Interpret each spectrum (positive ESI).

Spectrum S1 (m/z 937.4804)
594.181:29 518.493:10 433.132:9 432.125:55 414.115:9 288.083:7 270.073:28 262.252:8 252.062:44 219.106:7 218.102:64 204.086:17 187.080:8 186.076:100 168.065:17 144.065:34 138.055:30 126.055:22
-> By mass alone: 144.065 C6H10NO3+, 126.055 C6H8NO2+. tR 521 s.

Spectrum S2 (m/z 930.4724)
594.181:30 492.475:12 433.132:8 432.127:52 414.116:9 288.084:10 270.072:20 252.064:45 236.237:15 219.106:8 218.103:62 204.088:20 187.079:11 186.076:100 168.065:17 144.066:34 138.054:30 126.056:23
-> By mass alone: 144.066 C6H10NO3+, 126.056 C6H8NO2+. tR 502 s.

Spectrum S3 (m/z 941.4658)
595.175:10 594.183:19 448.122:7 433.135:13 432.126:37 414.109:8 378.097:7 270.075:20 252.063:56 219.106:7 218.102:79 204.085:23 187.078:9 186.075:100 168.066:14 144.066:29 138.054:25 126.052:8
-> By mass alone: 168.066 C8H10NO3+, 144.066 C6H10NO3+. tR 503 s.

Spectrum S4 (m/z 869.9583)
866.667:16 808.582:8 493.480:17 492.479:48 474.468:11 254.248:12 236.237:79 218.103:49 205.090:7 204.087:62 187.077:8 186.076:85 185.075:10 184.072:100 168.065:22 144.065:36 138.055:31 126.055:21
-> By mass alone: 144.065 C6H10NO3+, 138.055 C7H8NO2+. tR 519 s.

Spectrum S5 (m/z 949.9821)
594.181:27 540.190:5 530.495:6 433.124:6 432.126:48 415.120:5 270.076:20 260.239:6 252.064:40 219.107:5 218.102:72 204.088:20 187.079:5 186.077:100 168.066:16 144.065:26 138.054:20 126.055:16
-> By mass alone: 168.066 C8H10NO3+, 126.055 C6H8NO2+. tR 519 s.

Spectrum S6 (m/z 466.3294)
466.328:8[precursor] 392.296:7 313.332:7 312.323:20 295.319:28 294.316:100[C20H40N+] 155.009:8
-> C23H49NO6P+; most likely C23H48NO6P as [M+H]+. No structure assigned. Class: Glycerophospholipids. This scan alone may not settle the call. tR 470 s.

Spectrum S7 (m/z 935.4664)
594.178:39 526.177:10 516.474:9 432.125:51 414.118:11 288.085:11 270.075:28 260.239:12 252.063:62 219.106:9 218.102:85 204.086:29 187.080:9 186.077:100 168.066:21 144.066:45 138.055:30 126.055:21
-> By mass alone: 168.066 C8H10NO3+, 144.066 C6H10NO3+, 138.055 C7H8NO2+, 126.055 C6H8NO2+. tR 504 s.

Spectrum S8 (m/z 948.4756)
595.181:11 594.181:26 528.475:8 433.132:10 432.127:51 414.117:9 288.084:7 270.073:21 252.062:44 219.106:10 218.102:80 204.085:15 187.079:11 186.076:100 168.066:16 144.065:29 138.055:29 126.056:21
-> By mass alone: 168.066 C8H10NO3+, 144.065 C6H10NO3+, 138.055 C7H8NO2+, 126.056 C6H8NO2+. tR 506 s.

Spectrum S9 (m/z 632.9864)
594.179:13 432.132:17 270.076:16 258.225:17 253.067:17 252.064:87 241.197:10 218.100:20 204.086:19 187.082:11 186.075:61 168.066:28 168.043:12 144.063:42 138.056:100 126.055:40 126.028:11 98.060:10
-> By mass alone: 168.066 C8H10NO3+, 126.055 C6H8NO2+, 98.060 C5H8NO+. tR 506 s.

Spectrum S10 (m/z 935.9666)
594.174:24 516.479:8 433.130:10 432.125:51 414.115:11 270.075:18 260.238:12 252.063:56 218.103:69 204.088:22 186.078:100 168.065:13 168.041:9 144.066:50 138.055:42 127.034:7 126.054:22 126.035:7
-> By mass alone: 168.041 C6H6N3O3+, 144.066 C6H10NO3+, 138.055 C7H8NO2+. tR 507 s.

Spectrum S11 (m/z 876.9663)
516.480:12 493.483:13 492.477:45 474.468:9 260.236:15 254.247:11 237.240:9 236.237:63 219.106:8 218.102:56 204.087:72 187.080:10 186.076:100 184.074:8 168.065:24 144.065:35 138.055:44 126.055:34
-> By mass alone: 144.065 C6H10NO3+, 138.055 C7H8NO2+, 126.055 C6H8NO2+. tR 522 s.

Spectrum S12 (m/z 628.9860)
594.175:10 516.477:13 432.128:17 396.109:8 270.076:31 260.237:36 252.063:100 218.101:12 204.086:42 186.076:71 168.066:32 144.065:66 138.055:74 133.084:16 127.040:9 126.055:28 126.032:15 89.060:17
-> By mass alone: 168.066 C8H10NO3+, 144.065 C6H10NO3+, 127.040 C6H7O3+, 126.055 C6H8NO2+, 89.060 C4H9O2+. tR 508 s.

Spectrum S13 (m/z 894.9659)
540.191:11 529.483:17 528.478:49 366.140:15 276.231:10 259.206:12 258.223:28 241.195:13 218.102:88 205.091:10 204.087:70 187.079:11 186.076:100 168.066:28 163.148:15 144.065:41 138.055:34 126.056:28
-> By mass alone: 168.066 C8H10NO3+, 163.148 C12H19+, 144.065 C6H10NO3+, 126.056 C6H8NO2+. tR 522 s.

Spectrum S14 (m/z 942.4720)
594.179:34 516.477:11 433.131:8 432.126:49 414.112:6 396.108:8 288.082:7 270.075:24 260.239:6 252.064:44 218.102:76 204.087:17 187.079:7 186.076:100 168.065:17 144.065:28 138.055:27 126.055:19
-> By mass alone: 138.055 C7H8NO2+, 126.055 C6H8NO2+. tR 507 s.

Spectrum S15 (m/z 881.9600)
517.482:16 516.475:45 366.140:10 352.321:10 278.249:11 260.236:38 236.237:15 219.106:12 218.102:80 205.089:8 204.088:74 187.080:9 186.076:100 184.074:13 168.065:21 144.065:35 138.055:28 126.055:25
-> By mass alone: 144.065 C6H10NO3+, 138.055 C7H8NO2+. tR 523 s.

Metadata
Source given for the study: food metagenome
MS platform: maXis
Material: food and beverage
Method: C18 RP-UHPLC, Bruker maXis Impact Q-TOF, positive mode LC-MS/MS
Extract: ethanol
Dataset: Global Foodomics dataset 3500
